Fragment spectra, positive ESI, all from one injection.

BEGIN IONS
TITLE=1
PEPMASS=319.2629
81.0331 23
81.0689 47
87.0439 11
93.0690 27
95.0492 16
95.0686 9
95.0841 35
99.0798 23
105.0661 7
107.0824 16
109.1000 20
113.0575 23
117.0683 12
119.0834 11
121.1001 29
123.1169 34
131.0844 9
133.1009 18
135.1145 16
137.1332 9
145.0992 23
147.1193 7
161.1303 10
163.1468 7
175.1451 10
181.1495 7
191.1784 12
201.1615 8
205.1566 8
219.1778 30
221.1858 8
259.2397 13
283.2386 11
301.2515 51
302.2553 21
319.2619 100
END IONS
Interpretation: The ion is C21H35O2+. Estimated probability 1.00. RT = 5.4 min.
Peak assignments: 81.0331 C5H5O+; 81.0689 C6H9+; 87.0439 C4H7O2+; 93.0690 C7H9+; 95.0492 C6H7O+; 95.0841 C7H11+; 99.0798 C6H11O+; 109.1000 C8H13+; 117.0683 C9H9+; 121.1001 C9H13+ (C12H22O2 lost); 131.0844 C10H11+ (C11H24O2 lost); 133.1009 C10H13+ (C11H22O2 lost); 145.0992 C11H13+ (C10H22O2 lost); 161.1303 C12H17+ (C9H18O2 lost); 163.1468 C12H19+ (C9H16O2 lost); 191.1784 C14H23+ (C7H12O2 lost); 201.1615 C15H21+ (C6H14O2 lost); 205.1566 C14H21O+ (C7H14O lost); 259.2397 C19H31+ (C2H4O2 lost); 283.2386 C21H31+ (2 H2O lost); 319.2619 precursor

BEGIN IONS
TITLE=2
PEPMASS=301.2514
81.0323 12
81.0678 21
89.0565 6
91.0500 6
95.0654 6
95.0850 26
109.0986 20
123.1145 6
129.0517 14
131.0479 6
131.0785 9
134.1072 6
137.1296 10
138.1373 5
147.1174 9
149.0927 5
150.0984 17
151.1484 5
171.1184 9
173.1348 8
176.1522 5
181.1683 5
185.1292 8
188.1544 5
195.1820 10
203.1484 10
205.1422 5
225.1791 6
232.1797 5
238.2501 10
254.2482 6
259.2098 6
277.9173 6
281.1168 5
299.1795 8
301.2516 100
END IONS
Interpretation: The ion is C21H33O+. RT = 5.4 min

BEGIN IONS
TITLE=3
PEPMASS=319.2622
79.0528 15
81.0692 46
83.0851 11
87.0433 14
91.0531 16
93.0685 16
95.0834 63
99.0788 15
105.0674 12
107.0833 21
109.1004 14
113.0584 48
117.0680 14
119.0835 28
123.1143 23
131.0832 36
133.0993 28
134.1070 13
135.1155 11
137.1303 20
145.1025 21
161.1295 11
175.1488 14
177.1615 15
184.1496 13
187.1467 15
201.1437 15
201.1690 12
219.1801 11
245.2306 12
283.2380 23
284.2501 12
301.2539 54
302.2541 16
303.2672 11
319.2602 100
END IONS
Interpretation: The ion is C21H35O2+. RT = 5.5 min

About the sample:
Organism or sample type: Homo sapiens
Instrument: maXis impact HD
Method: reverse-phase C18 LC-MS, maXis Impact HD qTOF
Material: stool (fecal swab)
Extract: 90% ethanol-water
Title: American Gut Phase 1 - Metabolomics
MassIVE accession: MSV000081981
